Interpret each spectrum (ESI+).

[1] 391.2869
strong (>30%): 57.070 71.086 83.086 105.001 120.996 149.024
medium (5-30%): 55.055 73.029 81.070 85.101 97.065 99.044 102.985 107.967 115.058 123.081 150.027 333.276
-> Small ions: 123.081 C8H11O+, 99.044 C5H7O2+, 97.065 C6H9O+, 85.101 C6H13+, 83.086 C6H11+, 81.070 C6H9+, 73.029 C3H5O2+, 71.086 C5H11+, 57.070 C4H9+. Retention 6.7 min.

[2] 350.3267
strong (>30%): 89.060 151.097 [C6H15O4+]
medium (5-30%): 133.086
weak (<5%): 57.070 [C4H9+] 107.070 [C4H11O3+]
-> [M+NH4]+ of C19H40O4; a weak lead is 2-[2-(2-tridecoxyethoxy)ethoxy]ethanol, CCCCCCCCCCCCCOCCOCCOCCO or something close to it. Estimated probability 0.50. Retention 6.8 min.
Chance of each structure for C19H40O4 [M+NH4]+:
2-[2-(2-tridecoxyethoxy)ethoxy]ethanol, CCCCCCCCCCCCCOCCOCCOCCO (0.50)
2-[2-(2-tridecan-2-yloxyethoxy)ethoxy]ethanol, CCCCCCCCCCCC(C)OCCOCCOCCO (0.09)
none of these (0.41)

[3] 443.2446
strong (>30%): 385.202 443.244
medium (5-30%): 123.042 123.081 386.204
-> Small ions: 123.081 C8H11O+. Ranked ion formulas (unconfirmed): C27H31N4O2+ 0.14. Retention 6.8 min.

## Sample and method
Organism: Homo sapiens
MS platform: Q Exactive
Treatment: no bleaching (control)
Material: tooth crown (enamel and dentin)
Method: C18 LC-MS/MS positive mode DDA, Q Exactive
Project: phase 3 300 human teeth samples
